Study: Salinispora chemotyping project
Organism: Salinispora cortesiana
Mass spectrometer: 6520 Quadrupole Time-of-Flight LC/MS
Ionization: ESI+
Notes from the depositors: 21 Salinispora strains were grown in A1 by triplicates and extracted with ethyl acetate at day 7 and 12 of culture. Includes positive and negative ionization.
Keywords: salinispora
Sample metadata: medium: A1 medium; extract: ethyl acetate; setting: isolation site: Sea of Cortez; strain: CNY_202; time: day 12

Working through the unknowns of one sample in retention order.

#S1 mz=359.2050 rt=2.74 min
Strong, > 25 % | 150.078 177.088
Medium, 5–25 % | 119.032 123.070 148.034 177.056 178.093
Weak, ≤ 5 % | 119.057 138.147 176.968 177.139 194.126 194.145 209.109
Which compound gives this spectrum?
Composition C14H27N6O5+; not identified further. A better scan would help confirm this. Estimated probability 0.95.
Possible structures for C14H28N6O6 [M+H-H2O]+ (probability): COCN(CO)c1nc(N(COC)COC)nc(N(COC)COC)n1, p=0.30; something else, p=0.70

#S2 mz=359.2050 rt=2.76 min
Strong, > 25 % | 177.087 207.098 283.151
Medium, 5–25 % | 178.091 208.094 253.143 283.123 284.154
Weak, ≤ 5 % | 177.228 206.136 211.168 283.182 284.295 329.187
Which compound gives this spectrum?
Composition C14H27N6O5+; not identified further. Likely class: Organonitrogen compounds. Estimated probability 0.97.
Peaks: 207.098 C7H15N2O5+ loss of C7H12N4; 283.151 C11H19N6O3+ loss of C3H8O2
Possible structures for C14H28N6O6 [M+H-H2O]+ (probability): COCN(CO)c1nc(N(COC)COC)nc(N(COC)COC)n1, p=0.30; something else, p=0.70

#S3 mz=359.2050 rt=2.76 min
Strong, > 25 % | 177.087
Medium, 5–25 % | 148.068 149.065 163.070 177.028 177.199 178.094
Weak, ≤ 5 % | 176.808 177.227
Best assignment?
Composition C14H27N6O5+; not identified further. A better scan would help confirm this. Estimated probability 0.95.
Possible structures for C14H28N6O6 [M+H-H2O]+ (probability): COCN(CO)c1nc(N(COC)COC)nc(N(COC)COC)n1, p=0.30; something else, p=0.70

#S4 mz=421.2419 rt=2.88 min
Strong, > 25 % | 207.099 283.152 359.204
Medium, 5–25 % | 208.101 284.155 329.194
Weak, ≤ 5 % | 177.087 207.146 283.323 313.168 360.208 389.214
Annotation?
[M+H]+ of C16H32N6O7, probably COCOCN(COC)c1nc(N(COC)COC)nc(N(COC)COC)n1. Likely class: Organonitrogen compounds. Estimated probability 0.74.
Peaks: 207.099 C8H11N6O+; 359.204 C14H27N6O5+ loss of C2H6O2
Possible structures for C16H32N6O7 [M+H]+ (probability): COCOCN(COC)c1nc(N(COC)COC)nc(N(COC)COC)n1, p=0.74; something else, p=0.26

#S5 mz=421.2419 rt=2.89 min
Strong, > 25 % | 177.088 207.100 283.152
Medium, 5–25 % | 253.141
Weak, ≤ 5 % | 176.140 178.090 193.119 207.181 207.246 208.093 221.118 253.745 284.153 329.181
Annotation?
[M+H]+ of C16H32N6O7, probably COCOCN(COC)c1nc(N(COC)COC)nc(N(COC)COC)n1. Estimated probability 0.75.
Peaks: 177.088 C7H9N6+; 253.141 C9H21N2O6+ loss of C7H12N4O
Possible structures for C16H32N6O7 [M+H]+ (probability): COCOCN(COC)c1nc(N(COC)COC)nc(N(COC)COC)n1, p=0.75; something else, p=0.25

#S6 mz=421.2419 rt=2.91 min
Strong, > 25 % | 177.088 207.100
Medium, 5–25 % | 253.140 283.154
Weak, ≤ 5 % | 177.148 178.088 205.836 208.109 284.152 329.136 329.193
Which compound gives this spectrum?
[M+H]+ of C16H32N6O7, probably COCOCN(COC)c1nc(N(COC)COC)nc(N(COC)COC)n1. Estimated probability 0.75.
Peaks: 253.140 C9H21N2O6+ loss of C7H12N4O
Possible structures for C16H32N6O7 [M+H]+ (probability): COCOCN(COC)c1nc(N(COC)COC)nc(N(COC)COC)n1, p=0.75; something else, p=0.25

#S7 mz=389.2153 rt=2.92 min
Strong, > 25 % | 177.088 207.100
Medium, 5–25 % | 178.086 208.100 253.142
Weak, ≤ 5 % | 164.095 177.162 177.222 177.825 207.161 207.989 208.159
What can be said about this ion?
Likely formula C15H28N6O6 ([M+H]+, ion C15H29N6O6+). Estimated probability 0.85.
Peaks: 177.088 C7H9N6+; 178.086 C10H12NO2+
Possible structures for C15H28N6O6 [M+H]+ (probability): COCN(COC)c1nc(N(COC)COC)nc(N2COC(C)OC2)n1, p=0.10; COCN(COC)c1nc(N(COC)COC)nc(N(COC)C(C)=O)n1 (in silico), p=0.03; something else, p=0.87

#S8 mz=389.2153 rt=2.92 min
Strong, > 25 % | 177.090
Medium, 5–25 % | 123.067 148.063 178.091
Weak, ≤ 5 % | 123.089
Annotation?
Likely formula C15H28N6O6 ([M+H]+, ion C15H29N6O6+). A better scan would help confirm this. Estimated probability 0.82.
Peaks: 123.067 C5H7N4+; 177.090 C11H13O2+
Possible structures for C15H28N6O6 [M+H]+ (probability): COCN(COC)c1nc(N(COC)COC)nc(N2COC(C)OC2)n1, p=0.09; COCN(COC)c1nc(N(COC)COC)nc(N(COC)C(C)=O)n1 (in silico), p=0.03; something else, p=0.88

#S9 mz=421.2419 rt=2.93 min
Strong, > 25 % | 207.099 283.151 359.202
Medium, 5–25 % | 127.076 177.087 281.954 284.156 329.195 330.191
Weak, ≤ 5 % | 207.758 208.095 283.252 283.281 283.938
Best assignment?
[M+H]+ of C16H32N6O7, probably COCOCN(COC)c1nc(N(COC)COC)nc(N(COC)COC)n1. Likely class: Organonitrogen compounds. Estimated probability 0.73.
Peaks: 127.076 C7H11O2+; 207.099 C8H11N6O+; 359.202 C14H27N6O5+ loss of C2H6O2
Possible structures for C16H32N6O7 [M+H]+ (probability): COCOCN(COC)c1nc(N(COC)COC)nc(N(COC)COC)n1, p=0.73; something else, p=0.27

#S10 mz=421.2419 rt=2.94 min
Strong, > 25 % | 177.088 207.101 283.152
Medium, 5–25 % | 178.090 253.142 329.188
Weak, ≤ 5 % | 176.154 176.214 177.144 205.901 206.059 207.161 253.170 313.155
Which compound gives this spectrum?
[M+H]+ of C16H32N6O7, probably COCOCN(COC)c1nc(N(COC)COC)nc(N(COC)COC)n1. Estimated probability 0.75.
Peaks: 177.088 C7H9N6+; 207.101 C12H15O3+
Possible structures for C16H32N6O7 [M+H]+ (probability): COCOCN(COC)c1nc(N(COC)COC)nc(N(COC)COC)n1, p=0.75; something else, p=0.25

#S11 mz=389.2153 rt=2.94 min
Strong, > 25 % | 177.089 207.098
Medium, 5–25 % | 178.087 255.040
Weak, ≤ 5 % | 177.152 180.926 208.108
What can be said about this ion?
Likely formula C15H28N6O6 ([M+H]+, ion C15H29N6O6+). Estimated probability 0.86.
Peaks: 177.089 C7H9N6+; 178.087 C10H12NO2+
Possible structures for C15H28N6O6 [M+H]+ (probability): COCN(COC)c1nc(N(COC)COC)nc(N2COC(C)OC2)n1, p=0.10; COCN(COC)c1nc(N(COC)COC)nc(N(COC)C(C)=O)n1 (in silico), p=0.03; something else, p=0.87

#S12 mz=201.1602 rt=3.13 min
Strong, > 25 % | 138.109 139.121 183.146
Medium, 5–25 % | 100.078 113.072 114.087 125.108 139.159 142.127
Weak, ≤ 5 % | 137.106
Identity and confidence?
Ion formula probably C10H21N2O2+. Much of the strong signal is not assigned to this ion.

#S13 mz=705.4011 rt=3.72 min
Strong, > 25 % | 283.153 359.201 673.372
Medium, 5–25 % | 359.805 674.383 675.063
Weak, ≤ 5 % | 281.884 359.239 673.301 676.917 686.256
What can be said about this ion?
Tentative formulas, best first: C42H57O9+, score 0.14. Precursor loses CH4O to 673.372.

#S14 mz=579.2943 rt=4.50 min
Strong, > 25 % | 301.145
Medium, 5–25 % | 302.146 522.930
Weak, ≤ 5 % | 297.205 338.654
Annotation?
Ion formula probably C32H44NaO8+. Estimated probability 0.71.
Peaks: 297.205 C17H29O4+; 301.145 C18H21O4+

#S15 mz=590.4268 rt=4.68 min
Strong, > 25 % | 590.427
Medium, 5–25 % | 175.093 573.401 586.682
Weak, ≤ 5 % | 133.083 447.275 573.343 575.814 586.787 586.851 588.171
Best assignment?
Ion formula probably C31H60NO9+. A better scan would help confirm this.

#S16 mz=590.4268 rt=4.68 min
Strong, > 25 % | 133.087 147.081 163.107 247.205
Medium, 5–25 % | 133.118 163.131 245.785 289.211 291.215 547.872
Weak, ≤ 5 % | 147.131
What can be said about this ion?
Tentatively CCCCCCCCCc1ccc(OCCOCCOCCOCCOCCOCCOCCOCCO)cc1 (C31H56O9, [M+NH4]+). Estimated probability 0.65.
Peaks: 147.081 C10H11O+; 247.205 C17H27O+; 291.215 C15H31O5+
Possible structures for C31H56O9 [M+NH4]+ (probability): CCCCCCCCCc1ccc(OCCOCCOCCOCCOCCOCCOCCOCCO)cc1, p=0.65; something else, p=0.35

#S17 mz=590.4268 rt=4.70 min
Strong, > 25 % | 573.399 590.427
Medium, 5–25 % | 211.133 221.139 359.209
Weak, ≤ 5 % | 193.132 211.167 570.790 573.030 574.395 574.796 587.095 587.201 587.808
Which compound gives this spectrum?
Ion formula probably C31H60NO9+. A better scan would help confirm this. Estimated probability 0.69.
Peaks: 211.133 C12H19O3+; 573.399 C31H57O9+ loss of NH3; 574.395 C30H56NO9+ loss of CH4; 590.427 C31H60NO9+ (precursor)
Possible structures for C31H56O9 [M+NH4]+ (probability): CCCCCCCCCc1ccc(OCCOCCOCCOCCOCCOCCOCCOCCO)cc1, p=0.29; something else, p=0.71

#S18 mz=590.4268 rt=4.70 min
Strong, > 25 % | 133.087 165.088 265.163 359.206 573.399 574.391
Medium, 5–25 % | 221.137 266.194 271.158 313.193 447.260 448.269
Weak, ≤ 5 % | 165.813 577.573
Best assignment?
Ion formula probably C31H60NO9+. Estimated probability 0.77.
Peaks: 265.163 C12H25O6+; 266.194 C12H28NO5+; 271.158 C17H21NO2+•; 313.193 C24H25+; 359.206 C18H31O7+; 447.260 C22H39O9+ loss of C9H21N; 573.399 C31H57O9+ loss of NH3; 574.391 C30H56NO9+ loss of CH4

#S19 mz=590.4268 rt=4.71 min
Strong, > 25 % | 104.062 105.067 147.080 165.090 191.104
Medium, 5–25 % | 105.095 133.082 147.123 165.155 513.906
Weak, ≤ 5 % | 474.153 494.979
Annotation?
Likely formula C31H56O9 ([M+NH4]+, ion C31H60NO9+). Estimated probability 0.71.
Peaks: 104.062 C8H8+•; 147.080 C10H11O+; 165.090 C10H13O2+
Possible structures for C31H56O9 [M+NH4]+ (probability): CCCCCCCCCc1ccc(OCCOCCOCCOCCOCCOCCOCCOCCO)cc1, p=0.46; something else, p=0.54

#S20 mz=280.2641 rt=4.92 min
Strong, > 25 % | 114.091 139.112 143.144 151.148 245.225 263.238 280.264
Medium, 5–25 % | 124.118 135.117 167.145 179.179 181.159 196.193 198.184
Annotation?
Likely the lipid FA 18:2 amide (C18H33NO, [M+H]+). Estimated probability 0.84.
Peaks: 114.091 C6H12NO+ loss of C12H22; 135.117 C10H15+ loss of C8H19NO; 139.112 C9H15O+ loss of C9H19N; 143.144 C9H19O+ loss of C9H15N; 151.148 C11H19+ loss of C7H15NO; 179.179 C13H23+ loss of C5H11NO; 181.159 C12H21O+ loss of C6H13N; 198.184 C12H24NO+ loss of C6H10; 245.225 C18H29+ loss of H2O + NH3; 263.238 C18H31O+ loss of NH3; 280.264 C18H34NO+ (precursor)

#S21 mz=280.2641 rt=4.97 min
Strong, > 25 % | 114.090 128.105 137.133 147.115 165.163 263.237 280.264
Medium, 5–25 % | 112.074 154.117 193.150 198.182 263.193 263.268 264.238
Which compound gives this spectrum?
A weak lead: FA 18:2 amide, C18H33NO, [M+H]+.

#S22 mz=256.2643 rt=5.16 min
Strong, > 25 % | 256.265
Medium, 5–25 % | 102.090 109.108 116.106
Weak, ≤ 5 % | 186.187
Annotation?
Composition C16H34NO+; not identified further. A better scan would help confirm this.

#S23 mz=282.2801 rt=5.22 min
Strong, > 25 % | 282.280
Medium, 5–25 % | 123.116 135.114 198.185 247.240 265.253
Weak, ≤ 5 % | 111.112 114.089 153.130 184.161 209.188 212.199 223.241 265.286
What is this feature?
A weak lead: FA 18:1 amide, C18H35NO, [M+H]+. Estimated probability 0.53.
Peaks: 123.116 C9H15+ loss of C9H21NO; 198.185 C12H24NO+ loss of C6H12; 209.188 C14H25O+ loss of C4H11N; 212.199 C13H26NO+ loss of C5H10; 223.241 C16H31+ loss of C2H5NO; 247.240 C18H31+ loss of H2O + NH3; 265.253 C18H33O+ loss of NH3; 282.280 C18H36NO+ (precursor)

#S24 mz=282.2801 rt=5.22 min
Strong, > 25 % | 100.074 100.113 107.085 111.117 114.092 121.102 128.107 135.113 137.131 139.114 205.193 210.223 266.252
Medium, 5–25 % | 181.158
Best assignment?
Likely formula C18H35NO ([M+H]+, ion C18H36NO+). Estimated probability 0.79.
Peaks: 100.074 C5H10NO+ loss of C13H26; 100.113 C6H14N+ loss of C12H22O; 107.085 C8H11+ loss of C10H25NO; 111.117 C8H15+ loss of C10H21NO; 114.092 C6H12NO+ loss of C12H24; 121.102 C9H13+ loss of C9H23NO; 128.107 C7H14NO+ loss of C11H22; 137.131 C10H17+ loss of C8H19NO; 181.158 C12H21O+ loss of C6H15N; 210.223 C14H28N+ loss of C4H8O
Possible structures for C18H35NO [M+H]+ (probability): amylamine-C13:1, C=CCCCCCCCCCCC(=O)NCCCCC, p=0.33; CCCCCCCCCCCCCCC(=O)NC1CC1 (in silico), p=0.03; something else, p=0.64

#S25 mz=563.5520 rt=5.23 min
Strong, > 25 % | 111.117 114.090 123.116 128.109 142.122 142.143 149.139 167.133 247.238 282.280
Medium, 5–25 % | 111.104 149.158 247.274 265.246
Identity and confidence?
Composition C36H71N2O2+; not identified further. A better scan would help confirm this. Estimated probability 0.98.
Peaks: 111.117 C8H15+; 123.116 C9H15+; 142.122 C8H16NO+; 247.238 C13H31N2O2+; 282.280 C18H36NO+

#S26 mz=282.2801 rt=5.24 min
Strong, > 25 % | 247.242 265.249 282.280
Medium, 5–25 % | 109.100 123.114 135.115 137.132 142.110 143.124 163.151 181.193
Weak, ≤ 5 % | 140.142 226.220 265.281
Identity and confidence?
Composition C18H36NO+; not identified further. A better scan would help confirm this.

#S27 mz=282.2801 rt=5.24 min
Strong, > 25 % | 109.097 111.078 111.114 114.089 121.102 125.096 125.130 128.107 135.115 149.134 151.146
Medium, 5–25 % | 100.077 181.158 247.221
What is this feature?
Likely formula C18H35NO ([M+H]+, ion C18H36NO+). Much of the strong signal is not assigned to this ion.

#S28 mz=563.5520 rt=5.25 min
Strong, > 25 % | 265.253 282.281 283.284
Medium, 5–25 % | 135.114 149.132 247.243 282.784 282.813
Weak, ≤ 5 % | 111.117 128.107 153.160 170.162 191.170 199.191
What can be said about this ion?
Composition C36H71N2O2+; not identified further. A better scan would help confirm this.

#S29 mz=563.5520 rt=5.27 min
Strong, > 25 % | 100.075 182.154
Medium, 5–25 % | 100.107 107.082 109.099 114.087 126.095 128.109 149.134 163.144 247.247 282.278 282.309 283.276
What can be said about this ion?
Ion formula probably C36H71N2O2+. Estimated probability 0.64.
Peaks: 100.075 C5H10NO+; 107.082 C3H11N2O2+; 163.144 C7H19N2O2+; 182.154 C11H20NO+; 282.278 C18H36NO+; 283.276 C17H35N2O+
